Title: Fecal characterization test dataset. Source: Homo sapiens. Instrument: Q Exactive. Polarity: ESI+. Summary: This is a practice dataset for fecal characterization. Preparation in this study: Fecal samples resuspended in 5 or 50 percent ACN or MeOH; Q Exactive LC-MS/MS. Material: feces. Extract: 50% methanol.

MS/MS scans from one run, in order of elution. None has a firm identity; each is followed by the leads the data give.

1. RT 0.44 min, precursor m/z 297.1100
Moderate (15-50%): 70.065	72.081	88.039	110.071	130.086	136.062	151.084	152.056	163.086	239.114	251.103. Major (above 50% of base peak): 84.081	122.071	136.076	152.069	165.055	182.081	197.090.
Small ions: 136.076 C8H10NO+, 136.062 C5H6N5+, 130.086 C6H12NO2+, 122.071 C6H8N3+, 110.071 C5H8N3+, 88.039 C3H6NO2+, 84.081 C5H10N+, 72.081 C4H10N+, 70.065 C4H8N+.

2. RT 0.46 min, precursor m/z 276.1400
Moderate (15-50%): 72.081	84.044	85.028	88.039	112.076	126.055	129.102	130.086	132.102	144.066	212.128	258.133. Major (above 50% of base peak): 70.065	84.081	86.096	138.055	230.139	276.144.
Small ions: 132.102 C6H14NO2+, 112.076 C6H10NO+, 86.096 C5H12N+, 84.081 C5H10N+, 84.044 C4H6NO+, 72.081 C4H10N+, 70.065 C4H8N+.

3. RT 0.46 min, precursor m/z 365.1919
Minor (below 15%): 72.081 [C4H10N+]	144.048	215.139 [C10H19N2O3+ loss of C5H10O5]	230.139 [C11H20NO4+ loss of C4H9NO4]. Moderate (15-50%): 70.065 [C4H8N+]	84.081 [C5H10N+]	110.071	122.071	138.055 [C7H8NO2+]	156.077	164.107 [C10H14NO+]	168.066 [C8H10NO3+ loss of C7H19NO5]	204.075	222.087	223.027	329.170 [C15H25N2O6+ loss of 2 H2O]. Major (above 50% of base peak): 86.096 [C5H12N+]	281.149 [C14H21N2O4+ loss of CH8O4].
Best ion formula, uncertain: C15H29N2O8+. This spectrum alone may not be enough to confirm it. Estimated probability 0.61.

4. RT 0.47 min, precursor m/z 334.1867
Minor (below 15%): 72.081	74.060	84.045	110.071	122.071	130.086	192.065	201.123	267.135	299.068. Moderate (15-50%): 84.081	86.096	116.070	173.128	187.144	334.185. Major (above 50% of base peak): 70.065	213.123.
Best ion formula, uncertain: C15H28NO7+. This scan alone may not settle the call.

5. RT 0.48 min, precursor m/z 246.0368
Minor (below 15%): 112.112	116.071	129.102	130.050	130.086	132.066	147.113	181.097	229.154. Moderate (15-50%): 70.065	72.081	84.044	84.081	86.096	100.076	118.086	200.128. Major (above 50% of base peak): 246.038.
Composition C10H9NNaO5+; not identified further. This ion alone may not settle the call. Some main peaks are unassigned, so the spectrum may be mixed.

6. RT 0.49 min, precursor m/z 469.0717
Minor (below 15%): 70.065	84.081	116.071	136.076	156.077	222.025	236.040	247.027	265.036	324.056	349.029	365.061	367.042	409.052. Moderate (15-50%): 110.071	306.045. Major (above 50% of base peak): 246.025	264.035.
Small ions: 136.076 C8H10NO+, 116.071 C5H10NO2+, 110.071 C5H8N3+, 84.081 C5H10N+, 70.065 C4H8N+.

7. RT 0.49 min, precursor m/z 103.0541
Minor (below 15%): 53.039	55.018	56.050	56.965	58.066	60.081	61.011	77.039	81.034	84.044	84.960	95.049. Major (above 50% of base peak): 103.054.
Composition C8H7+; not identified further. This scan alone may not settle the call.

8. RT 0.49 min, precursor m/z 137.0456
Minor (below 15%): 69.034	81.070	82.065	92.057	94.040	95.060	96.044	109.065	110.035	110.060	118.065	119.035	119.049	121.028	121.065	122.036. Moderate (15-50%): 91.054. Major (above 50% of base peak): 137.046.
Ion C5H5N4O+, likely [M+H]+ of C5H4N4O; structure open.

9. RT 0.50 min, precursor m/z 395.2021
Minor (below 15%): 58.066 [C3H8N+]	97.028 [C5H5O2+]	110.060 [C6H8NO+]	136.039 [C7H6NO2+]	169.133 [C9H17N2O+]	184.060 [C8H10NO4+]	187.144 [C9H19N2O2+]	215.139 [C10H19N2O3+ loss of C6H12O6]	295.165 [C15H23N2O4+ loss of CH8O5]	312.163	359.181 [C16H27N2O7+ loss of 2 H2O]	377.191 [C16H29N2O8+ loss of H2O]. Moderate (15-50%): 74.060 [C3H8NO+]	86.096 [C5H12N+]	132.102 [C6H14NO2+]	233.149 [C10H21N2O4+ loss of C6H10O5]	341.170 [C16H25N2O6+ loss of 3 H2O]. Major (above 50% of base peak): 311.159 [C15H23N2O5+ loss of CH8O4].
Ion C16H31N2O9+, likely [M+H]+ of C16H30N2O9; structure open. Likely class: Carboxylic acids and derivatives. Estimated probability 0.87.

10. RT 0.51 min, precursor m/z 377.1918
Minor (below 15%): 70.065 [C4H8N+]	84.081 [C5H10N+]	97.028 [C5H5O2+]	98.060 [C5H8NO+]	110.060 [C6H8NO+]	136.039 [C7H6NO2+]	184.060 [C8H10NO4+ loss of C8H19NO4]	187.144 [C9H19N2O2+ loss of C7H10O6]	215.139 [C10H19N2O3+ loss of C6H10O5]	295.165 [C15H23N2O4+ loss of CH6O4]	377.191 [precursor]. Moderate (15-50%): 58.066 [C3H8N+]	74.060 [C3H8NO+]	86.096 [C5H12N+]	132.102 [C6H14NO2+]	233.150 [C10H21N2O4+ loss of C6H8O4]	341.170 [C16H25N2O6+ loss of 2 H2O]. Major (above 50% of base peak): 311.159 [C15H23N2O5+ loss of CH6O3].
Best ion formula, uncertain: C16H29N2O8+. Likely class: Carboxylic acids and derivatives. Estimated probability 0.72.

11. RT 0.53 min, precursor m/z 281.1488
Minor (below 15%): 58.065 [C3H8N+]	60.081 [C3H10N+]	70.065 [C4H8N+]	107.049 [C7H7O+ loss of C7H14N2O3]	120.081 [C8H10N+ loss of C6H11NO4]	122.060 [C7H8NO+ loss of C7H13NO3]	122.071	134.060 [C8H8NO+ loss of C6H13NO3]	136.076 [C8H10NO+ loss of C6H11NO3]	165.077	176.070 [C10H10NO2+ loss of C4H11NO2]	182.080 [C9H12NO3+ loss of C5H9NO]	235.109. Moderate (15-50%): 72.081 [C4H10N+]	84.081 [C5H10N+ loss of C9H11NO4]	123.079	235.144 [C13H19N2O2+ loss of CH2O2]. Major (above 50% of base peak): 281.149 [precursor].
Composition C14H21N2O4+; not identified further. Likely class: Carboxylic acids and derivatives. Estimated probability 0.98.
Structure candidates, most likely first: C[N+](C)(C)CC(=O)NC(Cc1ccc(O)cc1)C(=O)O as [M]+, p=0.30; Val-Tyr, CC(C)C(N)C(=O)NC(Cc1ccc(O)cc1)C(=O)O as [M+H]+, p=0.09; something else, p=0.61

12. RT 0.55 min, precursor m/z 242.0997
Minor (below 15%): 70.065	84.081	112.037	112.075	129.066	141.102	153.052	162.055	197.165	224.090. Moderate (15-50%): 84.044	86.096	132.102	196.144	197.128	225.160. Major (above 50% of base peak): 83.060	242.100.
Composition C9H17NNaO5+; not identified further.

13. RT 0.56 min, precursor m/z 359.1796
Moderate (15-50%): 58.066 [C3H8N+]	70.065 [C4H8N+]	72.081 [C4H10N+]	84.044 [C4H6NO+]	84.081 [C5H10N+]	110.060 [C6H8NO+]	129.102 [C6H13N2O+]	130.050 [C5H8NO3+]	132.102 [C6H14NO2+]	136.039 [C7H6NO2+]	138.055 [C7H8NO2+]	169.134 [C9H17N2O+ loss of C7H10O6]	184.060 [C8H10NO4+ loss of C8H17NO3]	185.165 [C10H21N2O+ loss of C6H6O6]	215.139 [C10H19N2O3+ loss of C6H8O4]	311.160 [C15H23N2O5+ loss of CH4O2]. Major (above 50% of base peak): 86.096 [C5H12N+]	147.076 [C5H11N2O3+].
Best ion formula, uncertain: C16H27N2O7+. This scan alone may not settle the call. Estimated probability 0.62.

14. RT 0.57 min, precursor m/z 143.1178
Minor (below 15%): 69.070 [C5H9+ loss of C2H6N2O]	72.081 [C4H10N+ loss of C3H5NO]	75.055 [C2H7N2O+ loss of C5H8]	84.045 [C4H6NO+ loss of C3H9N]	84.081 [C5H10N+ loss of C2H5NO]	85.065	98.060 [C5H8NO+ loss of C2H7N]	98.097 [C6H12N+ loss of CH3NO]	102.022	102.970	113.029	120.024	126.037	126.091 [C7H12NO+ loss of NH3]	143.117 [precursor]. Moderate (15-50%): 84.960	103.054. Major (above 50% of base peak): 86.096 [C5H12N+ loss of C2H3NO].
Ion C7H15N2O+, likely [M+H]+ of C7H14N2O; structure open. Likely class: Carboxylic acids and derivatives. Estimated probability 0.89.

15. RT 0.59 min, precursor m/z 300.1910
Minor (below 15%): 72.081 [C4H10N+]	110.071 [C5H8N3+ loss of C9H18O4]	121.065 [C8H9O+ loss of C6H17N3O3]	129.102 [C6H13N2O+ loss of C8H13NO3]	140.070 [C7H10NO2+ loss of C7H16N2O2]	150.091 [C9H12NO+ loss of C5H14N2O3]	154.086 [C8H12NO2+ loss of C6H14N2O2]	183.149 [C10H19N2O+ loss of C4H7NO3]	211.144 [C11H19N2O2+ loss of C3H7NO2]	213.124 [C10H17N2O3+ loss of C4H9NO]	255.134 [C12H19N2O4+ loss of C2H7N]	282.133. Moderate (15-50%): 84.081 [C5H10N+]	86.096 [C5H12N+]	126.091 [C7H12NO+ loss of C7H14N2O3]	300.191 [precursor]. Major (above 50% of base peak): 70.065 [C4H8N+]	187.108 [C8H15N2O3+ loss of C6H11NO].
Ion C14H26N3O4+, likely [M+H]+ of C14H25N3O4; structure open. Estimated probability 0.96.
Structure candidates for C14H25N3O4 [M+H]+, most likely first: Ile-Pro-Ala, CCC(C)C(N)C(=O)N1CCCC1C(=O)NC(C)C(=O)O, p=0.16; Leu-Pro-Ala, CC(C)CC(N)C(=O)N1CCCC1C(=O)NC(C)C(=O)O, p=0.11; something else, p=0.73

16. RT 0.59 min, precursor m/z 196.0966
Minor (below 15%): 70.065 [C4H8N+ loss of C6H6O3]	84.081 [C5H10N+ loss of C5H4O3]	91.054 [C7H7+ loss of C3H7NO3]	131.974	147.044 [C9H7O2+ loss of CH7NO]	150.091 [C9H12NO+ loss of CH2O2]	178.086 [C10H12NO2+ loss of H2O]. Moderate (15-50%): 84.045 [C4H6NO+ loss of C6H8O2]	86.096	96.044 [C5H6NO+ loss of C5H8O2]	113.964	119.049 [C8H7O+ loss of C2H7NO2]	153.055 [C8H9O3+ loss of C2H5N]	168.102 [C9H14NO2+ loss of CO]	179.070 [C10H11O3+ loss of NH3]. Major (above 50% of base peak): 136.076 [C8H10NO+ loss of C2H4O2]	137.060 [C8H9O2+ loss of C2H5NO]	196.097 [precursor].
[M+H]+ of C10H13NO3; best candidate, uncertain: Tyrosine methyl ester, COC(=O)C(N)Cc1ccc(O)cc1. Estimated probability 0.55.
Structure candidates for C10H13NO3 [M+H]+, most likely first: Tyrosine methyl ester, COC(=O)C(N)Cc1ccc(O)cc1, p=0.55; something else, p=0.45

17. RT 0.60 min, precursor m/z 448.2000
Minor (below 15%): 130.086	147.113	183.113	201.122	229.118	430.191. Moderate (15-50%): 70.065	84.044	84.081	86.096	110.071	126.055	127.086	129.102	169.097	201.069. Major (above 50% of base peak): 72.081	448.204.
Formula candidates: C21H30N5O4S+, score 0.60. The first would be C21H29N5O4S as [M+H]+. If C21H30N5O4S+: fragments: 430.191 C21H28N5O3S+, 229.118 C10H17N2O4+, 183.113 C9H15N2O2+, 169.097 C8H13N2O2+, 147.113 C6H15N2O2+, 130.086 C6H12NO2+, 129.102 C6H13N2O+, 127.086 C6H11N2O+, 126.055 C6H8NO2+, 110.071 C5H8N3+, 86.096 C5H12N+, 84.081 C5H10N+, 84.044 C4H6NO+, 72.081 C4H10N+, 70.065 C4H8N+. Losses from the precursor: H2O to 430.191.

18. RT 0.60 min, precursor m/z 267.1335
Minor (below 15%): 70.065 [C4H8N+ loss of C9H11NO4]	72.081 [C4H10N+ loss of C9H9NO4]	81.033 [C5H5O+ loss of C8H14N2O3]	96.044 [C5H6NO+ loss of C8H13NO3]	110.071	122.071	130.086 [C6H12NO2+ loss of C7H7NO2]	150.055 [C8H8NO2+ loss of C5H11NO2]	207.112 [C11H15N2O2+ loss of C2H4O2]	249.123 [C13H17N2O3+ loss of H2O]. Moderate (15-50%): 84.081 [C5H10N+ loss of C8H9NO4]	86.096 [C5H12N+ loss of C8H7NO4]	108.044 [C6H6NO+ loss of C7H13NO3]	120.081 [C8H10N+ loss of C5H9NO4]	221.129 [C12H17N2O2+ loss of CH2O2]	250.107 [C13H16NO4+ loss of NH3]. Major (above 50% of base peak): 136.062	267.134 [precursor].
Ion C13H19N2O4+, likely [M+H]+ of C13H18N2O4; structure open. Estimated probability 0.78.

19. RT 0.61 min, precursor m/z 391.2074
Minor (below 15%): 72.081 [C4H10N+]	81.034 [C5H5O+]	84.044 [C4H6NO+]	110.071	116.070 [C5H10NO2+]	129.102 [C6H13N2O+]	130.086 [C6H12NO2+]	147.077 [C5H11N2O3+]	196.097 [C10H14NO3+ loss of C7H17NO5]	214.107 [C10H16NO4+ loss of C7H15NO4]	229.155 [C11H21N2O3+ loss of C6H10O5]	232.118 [C10H18NO5+ loss of C7H13NO3]	356.190	373.198 [C17H29N2O7+ loss of H2O]. Moderate (15-50%): 70.065 [C4H8N+]	84.081 [C5H10N+]	86.096 [C5H12N+]. Major (above 50% of base peak): 355.186 [C17H27N2O6+ loss of 2 H2O].
Ion C17H31N2O8+, likely [M+H]+ of C17H30N2O8; structure open. Estimated probability 0.77.

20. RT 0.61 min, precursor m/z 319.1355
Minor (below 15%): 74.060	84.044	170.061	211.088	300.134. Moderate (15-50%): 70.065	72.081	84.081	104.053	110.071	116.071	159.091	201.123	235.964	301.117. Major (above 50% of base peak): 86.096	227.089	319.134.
Small ions: 159.091 C10H11N2+, 116.071 C5H10NO2+, 110.071 C5H8N3+, 86.096 C5H12N+, 84.081 C5H10N+, 84.044 C4H6NO+, 74.060 C3H8NO+, 72.081 C4H10N+, 70.065 C4H8N+.

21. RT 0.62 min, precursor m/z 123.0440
Minor (below 15%): 53.039 [C4H5+ loss of C3H2O2]	64.928	67.055 [C5H7+ loss of C2O2]	79.054	80.050	81.070	82.014	94.065	95.086	96.044	96.052	101.025	105.061	118.035. Moderate (15-50%): 81.045	100.024	123.044 [precursor]. Major (above 50% of base peak): 95.049 [C6H7O+ loss of CO].
Ion C7H7O2+, likely [M+H]+ of C7H6O2; structure open. Estimated probability 0.78.

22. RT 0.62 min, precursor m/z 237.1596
Minor (below 15%): 58.065	70.065	84.081	89.107	121.065	121.084	123.055 [C6H7N2O+ loss of C7H14O]	138.053	166.086	178.086	192.102	221.137. Moderate (15-50%): 107.049 [C7H7O+ loss of C6H14N2O]	120.081 [C8H10N+ loss of C5H11NO2]	149.060 [C9H9O2+ loss of C4H12N2]	237.160 [precursor]. Major (above 50% of base peak): 72.081 [C4H10N+ loss of C9H11NO2]	220.133 [C13H18NO2+ loss of NH3].
[M+H]+ of C13H20N2O2; best candidate, uncertain: N-(4-aminobutyl)-3-(4-hydroxyphenyl)propanimidic acid, NCCCCNC(=O)CCc1ccc(O)cc1. Estimated probability 0.63.
Structure candidates for C13H20N2O2 [M+H]+, most likely first: N-(4-aminobutyl)-3-(4-hydroxyphenyl)propanimidic acid, NCCCCNC(=O)CCc1ccc(O)cc1, p=0.63; N-(4-aminobutyl)-3-(2-hydroxyphenyl)propanamide, NCCCCNC(=O)CCc1ccccc1O, p=0.04; something else, p=0.33

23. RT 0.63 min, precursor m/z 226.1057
Minor (below 15%): 82.065 [C5H8N+ loss of C4H9NaO4]	84.081 [C5H10N+ loss of C4H7NaO4]	86.097 [C5H12N+ loss of C4H5NaO4]	123.044 [C7H7O2+ loss of C2H10NNaO2]	126.055 [C6H8NO2+ loss of C3H9NaO2]	152.070 [C8H10NO2+ loss of CH7NaO2]	155.070 [C8H11O3+ loss of CH6NNaO]	179.070	180.066	181.097	183.065	208.097	209.092. Moderate (15-50%): 70.065 [C4H8N+ loss of C5H9NaO4]	84.044 [C4H6NO+ loss of C5H11NaO3]	116.071 [C5H10NO2+ loss of C4H7NaO2]	126.089 [C5H13NNaO+ loss of C4H4O3]. Major (above 50% of base peak): 226.106 [precursor].
Best ion formula, uncertain: C9H17NNaO4+. Estimated probability 0.54.
Structure candidates for C9H17NO4 [M+Na]+, most likely first: 4-(5-hydroxypentylamino)-4-oxobutanoic acid, O=C(O)CCC(=O)NCCCCCO, p=0.20; something else, p=0.80

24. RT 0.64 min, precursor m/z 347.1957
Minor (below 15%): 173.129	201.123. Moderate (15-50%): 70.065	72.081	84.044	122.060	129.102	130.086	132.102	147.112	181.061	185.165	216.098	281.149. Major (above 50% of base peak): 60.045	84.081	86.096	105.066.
Formula candidates: C19H27N2O4+, score 0.69. The first would be C19H26N2O4 as [M+H]+. If C19H27N2O4+: fragment formulas: 281.149 C14H21N2O4+, 201.123 C9H17N2O3+, 185.165 C10H21N2O+, 181.061 C8H9N2O3+, 173.129 C8H17N2O2+, 147.112 C6H15N2O2+, 132.102 C6H14NO2+, 130.086 C6H12NO2+, 129.102 C6H13N2O+, 122.060 C7H8NO+, 105.066 C3H9N2O2+, 86.096 C5H12N+, 84.081 C5H10N+, 84.044 C4H6NO+, 72.081 C4H10N+, 70.065 C4H8N+, 60.045 C2H6NO+.

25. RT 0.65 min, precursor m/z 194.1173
Minor (below 15%): 70.065	80.050	84.081	107.049 [C7H7O+ loss of C4H9NO]	111.044 [C6H7O2+ loss of C5H9N]	111.968	123.055	125.060 [C7H9O2+ loss of C4H7N]	136.048	148.112 [C10H14N+ loss of CH2O2]	149.059 [C9H9O2+ loss of C2H7N]	152.071	153.055	165.054	167.033. Moderate (15-50%): 58.066 [C3H8N+ loss of C8H8O2]. Major (above 50% of base peak): 135.044 [C8H7O2+ loss of C3H9N]	194.117 [precursor].
Tentatively (4-carboxyphenyl)methyl-trimethylazanium, C[N+](C)(C)Cc1ccc(C(=O)O)cc1 or a related isomer (C11H16NO2, [M]+). Estimated probability 0.51.
Structure candidates for C11H16NO2 [M]+, most likely first: (4-carboxyphenyl)methyl-trimethylazanium, C[N+](C)(C)Cc1ccc(C(=O)O)cc1, p=0.33; (3-carboxyphenyl)methyl-trimethylazanium, C[N+](C)(C)Cc1cccc(C(=O)O)c1, p=0.06; something else, p=0.61
